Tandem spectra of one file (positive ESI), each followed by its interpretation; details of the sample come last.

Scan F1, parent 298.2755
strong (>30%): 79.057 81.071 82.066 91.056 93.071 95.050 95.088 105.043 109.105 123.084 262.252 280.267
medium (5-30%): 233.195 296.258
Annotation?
Ion formula probably C18H36NO2+. Much of the strong signal is not assigned to this ion. Retention 2.8 min.

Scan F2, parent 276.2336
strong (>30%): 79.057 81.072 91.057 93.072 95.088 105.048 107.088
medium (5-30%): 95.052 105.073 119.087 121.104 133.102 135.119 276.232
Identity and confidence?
Ion formula probably C18H30NO+. This spectrum alone may not be enough to confirm it. Much of the strong signal is not assigned to this ion. Retention 2.9 min.

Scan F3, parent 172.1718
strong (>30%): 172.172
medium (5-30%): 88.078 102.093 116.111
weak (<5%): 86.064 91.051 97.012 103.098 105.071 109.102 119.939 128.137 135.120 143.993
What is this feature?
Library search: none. No confident formula. Neutral losses: C4H8 to 116.111. Retention 2.8 min.

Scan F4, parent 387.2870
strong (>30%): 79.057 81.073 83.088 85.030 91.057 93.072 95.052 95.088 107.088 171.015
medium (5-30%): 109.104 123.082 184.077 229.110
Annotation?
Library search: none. No confident formula. Fragments with one fitting formula: 123.082 C8H11O+. Retention 2.7 min.

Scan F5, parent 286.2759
strong (>30%): 79.057 268.265 [C17H34NO+ (loss of H2O)]
medium (5-30%): 81.074 82.062 83.089 86.099 91.058 93.070 [C7H9+ (loss of C10H27NO2)] 94.078 107.089 238.253 [C16H32N+ (loss of CH4O2)] 250.257 268.231 269.268
Identity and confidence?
Ion formula probably C17H36NO2+. Retention 2.8 min.

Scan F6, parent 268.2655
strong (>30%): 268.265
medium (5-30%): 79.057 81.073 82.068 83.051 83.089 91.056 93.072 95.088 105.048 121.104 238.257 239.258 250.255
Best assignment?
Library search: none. No confident formula. Neutral losses: H2O to 250.255, CH2O to 238.257. Retention 2.8 min.

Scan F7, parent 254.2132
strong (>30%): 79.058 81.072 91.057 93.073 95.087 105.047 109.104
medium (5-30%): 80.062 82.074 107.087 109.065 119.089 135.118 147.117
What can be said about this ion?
Ion formula probably C15H28NO2+. This scan alone may not settle the call. Much of the strong signal is not assigned to this ion. Retention 2.8 min.

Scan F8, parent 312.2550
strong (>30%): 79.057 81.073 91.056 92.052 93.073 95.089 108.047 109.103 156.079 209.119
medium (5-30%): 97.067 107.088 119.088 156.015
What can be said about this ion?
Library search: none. No confident formula. Retention 2.8 min.

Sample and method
Acquired on: maXis
Run type: pooled QC
Dataset: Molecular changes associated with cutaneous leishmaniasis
